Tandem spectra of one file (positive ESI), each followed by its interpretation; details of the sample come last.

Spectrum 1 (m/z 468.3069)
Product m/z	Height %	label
156.077	100	C6H10N3O2+
110.071	66	C5H8N3+
468.307	43	C24H42N3O6+ precursor
344.173	26
86.097	19	C5H12N+
120.081	11
72.081	8	C4H10N+
345.177	7
70.065	7	C4H8N+
84.081	6	C5H10N+
Result: Likely formula C24H41N3O6 ([M+H]+, ion C24H42N3O6+). Likely class: Carboxylic acids and derivatives. A better scan would help confirm this. Estimated probability 0.83. Retention 180 s.

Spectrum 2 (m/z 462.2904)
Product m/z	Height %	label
150.058	100	C5H12NO2S+
133.032	45	C5H9O2S+
104.053	42	C4H10NS+
86.097	37	C5H12N+
180.102	31	C10H14NO2+
120.081	20
56.050	13	C3H6N+
72.081	9	C4H10N+
102.055	6	C4H8NO2+
125.096	6	C8H13O+
Result: Ion formula probably C23H44NO6S+. A better scan would help confirm this. Estimated probability 0.65. Retention 178 s.

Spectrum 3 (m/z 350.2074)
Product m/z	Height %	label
86.097	100	C5H12N+
157.134	47	C8H17N2O+
120.081	31
166.086	31	C9H12NO2+
185.129	31	C9H17N2O2+
237.123	14	C12H17N2O3+
72.081	9	C4H10N+
70.065	9	C4H8N+
191.118	7	C11H15N2O+
87.100	5
Result: Likely Ile-Ala-Phe, CCC(C)C(N)C(=O)NC(C)C(=O)NC(Cc1ccccc1)C(=O)O or a close isomer (C18H27N3O4, [M+H]+). Likely class: Polypeptides. Estimated probability 0.71. Retention 147 s.
Candidates for C18H27N3O4 [M+H]+, with the chance of each: Ile-Ala-Phe, CCC(C)C(N)C(=O)NC(C)C(=O)NC(Cc1ccccc1)C(=O)O (0.71) | Leu-Ala-Phe, CC(C)CC(N)C(=O)NC(C)C(=O)NC(Cc1ccccc1)C(=O)O (0.06) | something else (0.23)

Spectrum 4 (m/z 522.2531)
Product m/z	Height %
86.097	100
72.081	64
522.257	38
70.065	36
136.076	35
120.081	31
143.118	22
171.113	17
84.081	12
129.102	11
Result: By mass alone: 86.097 C5H12N+, 84.081 C5H10N+, 72.081 C4H10N+, 70.065 C4H8N+. Possible markers: 86.097 (leucine or isoleucine immonium), 70.065 (proline immonium). Formula: undetermined. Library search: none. Retention 159 s.

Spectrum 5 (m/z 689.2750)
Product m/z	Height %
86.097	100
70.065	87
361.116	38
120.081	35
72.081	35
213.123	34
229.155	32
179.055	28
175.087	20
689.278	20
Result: Candidate ion formulas, none certain: C27H49N2O16S+ 0.53; C22H49N4O18S+ 0.45. Assuming C27H49N2O16S+: fragment formulas: 361.116 C12H25O10S+, 229.155 C11H21N2O3+, 213.123 C10H17N2O3+, 179.055 C6H11O6+, 175.087 C10H11N2O+, 86.097 C5H12N+, 72.081 C4H10N+, 70.065 C4H8N+. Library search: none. Retention 160 s.

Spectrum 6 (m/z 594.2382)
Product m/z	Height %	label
126.022	100	C2H8NO3S+
478.262	91	C22H40NO10+
353.248	70	C24H33O2+
86.097	42	C5H12N+
335.237	42	C24H31O+
120.081	31
479.265	29
243.174	26	C17H23O+
208.064	25	C7H14NO4S+
229.158	23	C16H21O+
Result: Likely formula C26H43NO10S2 ([M+H]+, ion C26H44NO10S2+). Estimated probability 0.89. Retention 173 s.
Candidates for C26H43NO10S2 [M+H]+, with the chance of each: CC(CCC(=O)NCCS(=O)(=O)O)C1CCC2C3C(OS(=O)(=O)O)CC4CC(=O)CCC4(C)C3CC(O)C12C (in silico) (0.08) | CC(CCC(=O)NCCS(=O)(=O)O)C1CCC2C3C(O)C=C4CC(OS(=O)(=O)O)CCC4(C)C3CC(O)C12C (0.07) | CC(CCC(=O)NCCS(=O)(=O)O)C1CCC2C3C(O)CC4CC(=O)CCC4(C)C3CC(OS(=O)(=O)O)C12C (in silico) (0.06) | something else (0.79)

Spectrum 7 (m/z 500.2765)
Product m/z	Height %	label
222.113	100	C12H16NO3+
206.118	89	C12H16NO2+
86.097	77	C5H12N+
334.212	76	C18H28N3O3+
72.081	64	C4H10N+
318.217	60	C18H28N3O2+
352.223	28	C18H30N3O4+
70.065	25	C4H8N+
336.228	24	C18H30N3O3+
293.186	22	C16H25N2O3+
Result: Likely formula C27H37N3O6 ([M+H]+, ion C27H38N3O6+). Likely class: Phenols. Estimated probability 0.79. Retention 158 s.
Candidates for C27H37N3O6 [M+H]+, with the chance of each: CC(=O)NCCCCN(CCCNC(=O)CCc1ccc(O)cc1)C(=O)CCc1ccc(O)c(O)c1 (in silico) (0.11) | CC(=O)NCCCCN(CCCNC(=O)CCc1ccc(O)c(O)c1)C(=O)CCc1ccc(O)cc1 (in silico) (0.03) | something else (0.86)

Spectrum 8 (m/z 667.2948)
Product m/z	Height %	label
337.118	100	C19H17N2O4+
338.124	47
311.138	21	C18H19N2O3+
369.144	20	C20H21N2O5+
166.086	18	C9H12NO2+
478.197	18	C26H28N3O6+
510.223	17	C27H32N3O7+
452.218	17	C25H30N3O5+
339.133	17	C19H19N2O4+
309.122	16	C18H17N2O3+
Result: Ion formula probably C34H43N4O10+. Estimated probability 0.72. Retention 162 s.

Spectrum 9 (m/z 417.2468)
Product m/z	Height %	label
86.097	100	C5H12N+
72.081	54	C4H10N+
188.071	40	C11H10NO2+
185.165	39	C10H21N2O+
205.097	24	C11H13N2O2+
70.065	22	C4H8N+
127.087	19	C6H11N2O+
159.092	17	C10H11N2+
213.160	15	C11H21N2O2+
110.071	13	C5H8N3+
Result: [M+H]+ of C22H32N4O4; a weak lead is CC(C)CC(NC(=O)C(N)C(C)C)C(=O)NC(Cc1c[nH]c2ccccc12)C(=O)O or something close to it. Likely class: Polypeptides. Estimated probability 0.52. Retention 164 s.
Candidates for C22H32N4O4 [M+H]+, with the chance of each: CC(C)CC(NC(=O)C(N)C(C)C)C(=O)NC(Cc1c[nH]c2ccccc12)C(=O)O (0.14) | CCC(C)C(NC(=O)C(N)C(C)C)C(=O)NC(Cc1c[nH]c2ccccc12)C(=O)O (0.05) | something else (0.81)

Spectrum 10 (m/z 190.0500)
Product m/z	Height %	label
162.055	100	C9H8NO2+
190.050	86	C10H8NO3+ precursor
163.058	10
144.044	2
Result: [M+H]+ of C10H7NO3, probably Kynurenic acid, O=C(O)c1cc(=O)c2ccccc2[nH]1. Likely class: Quinolines and derivatives. Estimated probability 0.79. Retention 159 s.
Candidates for C10H7NO3 [M+H]+, with the chance of each: Kynurenic acid, O=C(O)c1cc(=O)c2ccccc2[nH]1 (0.79) | 8-hydroxy-2-quinolinecarboxylic acid, O=C(O)c1ccc2cccc(O)c2n1 (0.05) | something else (0.16)

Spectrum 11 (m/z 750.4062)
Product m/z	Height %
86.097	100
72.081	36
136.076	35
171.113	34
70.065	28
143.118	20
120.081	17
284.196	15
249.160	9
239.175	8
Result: Ion formula probably C32H64NO18+. A better scan would help confirm this. Estimated probability 0.72. Retention 157 s.

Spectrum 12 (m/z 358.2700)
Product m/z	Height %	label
86.097	100	C5H12N+
199.180	47	C11H23N2O+
227.176	18	C12H23N2O2+
245.186	7	C12H25N2O3+
200.184	5
87.100	5
132.102	3
228.179	3
Result: Likely formula C18H35N3O4 ([M+H]+, ion C18H36N3O4+). Estimated probability 0.99. Retention 163 s.
Candidates for C18H35N3O4 [M+H]+, with the chance of each: Leu-leu-leu, CC(C)CC(N)C(=O)NC(CC(C)C)C(=O)NC(CC(C)C)C(=O)O (0.15) | Ile-Ile-Ile, CCC(C)C(N)C(=O)NC(C(=O)NC(C(=O)O)C(C)CC)C(C)CC (0.04) | something else (0.81)

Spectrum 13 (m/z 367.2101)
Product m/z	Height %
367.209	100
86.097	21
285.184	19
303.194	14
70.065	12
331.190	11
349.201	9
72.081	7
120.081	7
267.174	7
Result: Neutral losses: H2O to 349.201, 2 H2O to 331.190, CH2O2 + H2O to 303.194. By mass alone: 86.097 C5H12N+, 72.081 C4H10N+, 70.065 C4H8N+. Possible markers: 86.097 (leucine or isoleucine immonium), 70.065 (proline immonium). Formula: undetermined. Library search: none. Retention 174 s.

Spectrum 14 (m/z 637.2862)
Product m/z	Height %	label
86.097	100	C5H12N+
120.081	28
70.065	24	C4H8N+
72.081	23	C4H10N+
318.181	22	C17H24N3O3+
205.097	18	C11H13N2O2+
104.053	16
436.223	14	C25H30N3O4+
203.121	13
201.123	11	C9H17N2O3+
Result: Ion formula probably C33H41N4O9+. A better scan would help confirm this. Estimated probability 0.65. Retention 176 s.

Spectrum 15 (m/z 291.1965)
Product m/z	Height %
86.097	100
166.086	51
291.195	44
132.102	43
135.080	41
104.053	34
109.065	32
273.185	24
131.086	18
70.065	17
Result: Neutral losses: H2O to 273.185. By mass alone: 131.086 C10H11+, 86.097 C5H12N+, 70.065 C4H8N+. Possible markers: 86.097 (leucine or isoleucine immonium), 70.065 (proline immonium). Formula: undetermined. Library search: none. Retention 156 s.

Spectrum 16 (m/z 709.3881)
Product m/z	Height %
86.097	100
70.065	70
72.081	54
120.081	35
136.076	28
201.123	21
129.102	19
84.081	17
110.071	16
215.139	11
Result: By mass alone: 86.097 C5H12N+, 84.081 C5H10N+, 72.081 C4H10N+, 70.065 C4H8N+. Possible markers: 86.097 (leucine or isoleucine immonium), 84.081 (lysine or pipecolate immonium), 70.065 (proline immonium). Formula: undetermined. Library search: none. Retention 168 s.

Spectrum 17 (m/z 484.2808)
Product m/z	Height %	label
206.118	100	C12H16NO2+
318.217	73	C18H28N3O2+
336.228	26	C18H30N3O3+
277.191	20	C16H25N2O2+
207.121	13
107.049	11	C7H7O+
319.220	11
484.281	10	C27H38N3O5+ precursor
114.091	9	C6H12NO+
205.134	7	C12H17N2O+
Result: Tentatively CC(=O)NCCCCN(CCCNC(=O)CCc1ccc(O)cc1)C(=O)CCc1ccc(O)cc1 (C27H37N3O5, [M+H]+). Likely class: Phenols. Estimated probability 0.66. Retention 169 s.
Candidates for C27H37N3O5 [M+H]+, with the chance of each: CC(=O)NCCCCN(CCCNC(=O)CCc1ccc(O)cc1)C(=O)CCc1ccc(O)cc1 (0.66) | something else (0.34)

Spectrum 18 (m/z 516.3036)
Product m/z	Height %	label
86.097	100	C5H12N+
72.081	41	C4H10N+
70.065	31	C4H8N+
143.118	25	C7H15N2O+
201.123	23	C9H17N2O3+
120.081	20
171.113	19	C8H15N2O2+
286.139	18	C12H20N3O5+
129.102	18
123.044	15	C7H7O2+
Result: Likely formula C23H41N5O8 ([M+H]+, ion C23H42N5O8+). Estimated probability 0.89. Retention 158 s.

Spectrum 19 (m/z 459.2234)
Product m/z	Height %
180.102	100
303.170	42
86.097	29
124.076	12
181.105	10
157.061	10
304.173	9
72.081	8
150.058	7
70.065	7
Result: By mass alone: 157.061 C6H9N2O3+, 86.097 C5H12N+, 72.081 C4H10N+, 70.065 C4H8N+. Possible markers: 86.097 (leucine or isoleucine immonium). Candidate ion formulas, none certain: C23H31N4O6+ 0.29. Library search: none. Retention 169 s.

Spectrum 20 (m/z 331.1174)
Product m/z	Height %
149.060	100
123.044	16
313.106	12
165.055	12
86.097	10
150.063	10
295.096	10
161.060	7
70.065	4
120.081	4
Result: Neutral losses: H2O to 313.106, 2 H2O to 295.096. By mass alone: 86.097 C5H12N+. Formula: undetermined. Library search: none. Retention 151 s.

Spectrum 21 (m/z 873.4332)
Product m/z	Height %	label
86.097	100	C5H12N+
70.065	49	C4H8N+
72.081	31	C4H10N+
120.081	21
136.076	16	C8H10NO+
187.071	15	C7H11N2O4+
242.149	14	C11H20N3O3+
143.118	13	C7H15N2O+
155.081	13	C7H11N2O2+
228.134	13	C10H18N3O3+
Result: Ion formula probably C36H61N10O15+. Estimated probability 0.52. Retention 152 s.

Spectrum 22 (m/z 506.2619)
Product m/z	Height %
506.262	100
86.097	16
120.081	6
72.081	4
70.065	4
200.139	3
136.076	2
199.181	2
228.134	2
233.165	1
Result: By mass alone: 86.097 C5H12N+, 72.081 C4H10N+, 70.065 C4H8N+. Possible markers: 86.097 (leucine or isoleucine immonium), 70.065 (proline immonium). Formula: undetermined. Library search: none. Retention 168 s.

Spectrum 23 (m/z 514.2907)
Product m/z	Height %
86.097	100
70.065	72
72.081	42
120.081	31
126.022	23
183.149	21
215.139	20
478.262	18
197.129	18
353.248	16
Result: By mass alone: 86.097 C5H12N+, 72.081 C4H10N+, 70.065 C4H8N+. Possible markers: 86.097 (leucine or isoleucine immonium), 70.065 (proline immonium). Candidate ion formulas, none certain: C28H40N3O6+ 0.12. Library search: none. Retention 173 s.

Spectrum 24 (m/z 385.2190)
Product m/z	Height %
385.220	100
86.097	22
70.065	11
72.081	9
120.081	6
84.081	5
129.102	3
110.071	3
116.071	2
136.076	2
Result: By mass alone: 116.071 C5H10NO2+, 86.097 C5H12N+, 84.081 C5H10N+, 72.081 C4H10N+, 70.065 C4H8N+. Possible markers: 86.097 (leucine or isoleucine immonium), 84.081 (lysine or pipecolate immonium), 70.065 (proline immonium). Formula: undetermined. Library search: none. Retention 154 s.

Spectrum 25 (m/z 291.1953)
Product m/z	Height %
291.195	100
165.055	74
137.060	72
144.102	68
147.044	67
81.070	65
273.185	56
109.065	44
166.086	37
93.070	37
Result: Neutral losses: H2O to 273.185. By mass alone: 93.070 C7H9+, 81.070 C6H9+. Formula: undetermined. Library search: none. Retention 180 s.

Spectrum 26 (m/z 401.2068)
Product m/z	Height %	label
72.081	100	C4H10N+
220.133	85	C13H18NO2+
236.128	83	C13H18NO3+
86.097	71	C5H12N+
253.155	63	C13H21N2O3+
237.159	61	C13H21N2O2+
401.208	40	C22H29N2O5+ precursor
107.049	25	C7H7O+
123.044	21	C7H7O2+
143.118	18	C7H15N2O+
Result: Likely formula C22H28N2O5 ([M+H]+, ion C22H29N2O5+). Estimated probability 0.89. Retention 150 s.
Candidates for C22H28N2O5 [M+H]+, with the chance of each: O=C(CCc1ccc(O)cc1)NCCCCNC(=O)CCc1ccc(O)c(O)c1 (in silico) (0.22) | something else (0.78)

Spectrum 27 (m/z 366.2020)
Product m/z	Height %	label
173.129	100	C8H17N2O2+
86.097	41	C5H12N+
120.081	22
201.123	20	C9H17N2O3+
166.086	13	C9H12NO2+
87.055	10	C3H7N2O+
174.132	9
72.081	7	C4H10N+
84.081	6	C5H10N+
60.045	6	C2H6NO+
Result: [M+H]+ of C18H27N3O5; a weak lead is Ser-Leu-Phe, CC(C)CC(NC(=O)C(N)CO)C(=O)NC(Cc1ccccc1)C(=O)O or something close to it. Likely class: Polypeptides. Estimated probability 0.53. Retention 150 s.
Candidates for C18H27N3O5 [M+H]+, with the chance of each: Ser-Leu-Phe, CC(C)CC(NC(=O)C(N)CO)C(=O)NC(Cc1ccccc1)C(=O)O (0.26) | Ser-Ile-Phe, CCC(C)C(NC(=O)C(N)CO)C(=O)NC(Cc1ccccc1)C(=O)O (0.07) | something else (0.67)

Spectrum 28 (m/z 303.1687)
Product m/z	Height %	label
180.102	100	C10H14NO2+
124.076	22	C7H10NO+
121.101	14	C9H13+
181.105	11
227.128	8
257.128	6	C15H17N2O2+
191.106	4	C12H15O2+
303.169	4	C17H23N2O3+ precursor
181.122	4
138.091	4
Result: Ion formula probably C17H23N2O3+. Estimated probability 0.53. Retention 179 s.

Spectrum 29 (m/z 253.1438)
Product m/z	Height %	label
208.097	100
253.144	39	C14H21O4+ precursor
217.123	38	C14H17O2+
121.065	32	C8H9O+
235.133	19	C14H19O3+
199.112	14	C14H15O+
81.070	14	C6H9+
147.117	13	C11H15+
109.065	12	C7H9O+
93.070	11	C7H9+
Result: Composition C14H21O4+; not identified further. Estimated probability 0.99. Retention 165 s.

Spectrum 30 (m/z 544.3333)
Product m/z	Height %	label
86.097	100	C5H12N+
70.065	32	C4H8N+
72.081	27	C4H10N+
201.123	26	C9H17N2O3+
229.118	20	C10H17N2O4+
120.081	15
215.139	11	C10H19N2O3+
342.202	9	C16H28N3O5+
136.076	8	C8H10NO+
199.180	7	C11H23N2O+
Result: Ion formula probably C25H46N5O8+. Estimated probability 0.69. Retention 160 s.

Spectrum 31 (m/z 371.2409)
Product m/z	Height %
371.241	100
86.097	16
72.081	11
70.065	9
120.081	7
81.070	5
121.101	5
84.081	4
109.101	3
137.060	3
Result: By mass alone: 121.101 C9H13+, 109.101 C8H13+, 86.097 C5H12N+, 84.081 C5H10N+, 81.070 C6H9+, 72.081 C4H10N+, 70.065 C4H8N+. Possible markers: 86.097 (leucine or isoleucine immonium), 84.081 (lysine or pipecolate immonium), 70.065 (proline immonium). Formula: undetermined. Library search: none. Retention 178 s.

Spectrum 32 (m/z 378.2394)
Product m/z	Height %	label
86.097	100	C5H12N+
120.081	48
185.165	45	C10H21N2O+
72.081	34	C4H10N+
233.165	20	C14H21N2O+
70.065	18	C4H8N+
213.160	17	C11H21N2O2+
143.118	9	C7H15N2O+
219.150	7	C13H19N2O+
121.084	5
Result: [M+H]+ of C20H31N3O4; a weak lead is Val-Ile-Phe, CCC(C)C(NC(=O)C(N)C(C)C)C(=O)NC(Cc1ccccc1)C(=O)O or something close to it. Likely class: Polypeptides. Estimated probability 0.52. Retention 152 s.
Candidates for C20H31N3O4 [M+H]+, with the chance of each: Val-Leu-Phe, CC(C)CC(NC(=O)C(N)C(C)C)C(=O)NC(Cc1ccccc1)C(=O)O (0.19) | Val-Ile-Phe, CCC(C)C(NC(=O)C(N)C(C)C)C(=O)NC(Cc1ccccc1)C(=O)O (0.08) | something else (0.73)

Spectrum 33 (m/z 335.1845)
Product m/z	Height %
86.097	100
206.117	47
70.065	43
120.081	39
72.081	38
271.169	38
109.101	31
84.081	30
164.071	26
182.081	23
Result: Neutral losses: CH2O2 + H2O to 271.169. By mass alone: 109.101 C8H13+, 86.097 C5H12N+, 84.081 C5H10N+, 72.081 C4H10N+, 70.065 C4H8N+. Possible markers: 86.097 (leucine or isoleucine immonium), 84.081 (lysine or pipecolate immonium), 70.065 (proline immonium). Formula: undetermined. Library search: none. Retention 167 s.

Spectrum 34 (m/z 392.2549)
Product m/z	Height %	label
86.097	100	C5H12N+
199.181	36	C11H23N2O+
227.176	15	C12H23N2O2+
120.081	12
279.170	6	C15H23N2O3+
87.100	5
166.086	5	C9H12NO2+
200.184	4
233.165	4	C14H21N2O+
72.081	2
Result: [M+H]+ of C21H33N3O4; a weak lead is Leu-Ile-Phe, CCC(C)C(NC(=O)C(N)CC(C)C)C(=O)NC(Cc1ccccc1)C(=O)O or something close to it. Likely class: Polypeptides. Estimated probability 0.52. Retention 167 s.
Candidates for C21H33N3O4 [M+H]+, with the chance of each: Leu-Leu-Phe, CC(C)CC(N)C(=O)NC(CC(C)C)C(=O)NC(Cc1ccccc1)C(=O)O (0.14) | Ile-Leu-Phe, CCC(C)C(N)C(=O)NC(CC(C)C)C(=O)NC(Cc1ccccc1)C(=O)O (0.05) | Ile-Ile-Phe, CCC(C)C(N)C(=O)NC(C(=O)NC(Cc1ccccc1)C(=O)O)C(C)CC (0.04) | Leu-Ile-Phe, CCC(C)C(NC(=O)C(N)CC(C)C)C(=O)NC(Cc1ccccc1)C(=O)O (0.03) | something else (0.74)

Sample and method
Sample origin: Mus musculus
Mass spectrometer: Q Exactive
Preparation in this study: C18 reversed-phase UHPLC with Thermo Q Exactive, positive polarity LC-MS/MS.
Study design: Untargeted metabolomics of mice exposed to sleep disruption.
Strain: C57BL/6N
Treatment: sleep disruption (group not specified)
Method: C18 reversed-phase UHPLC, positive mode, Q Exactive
Data set: ONR MouseStudy
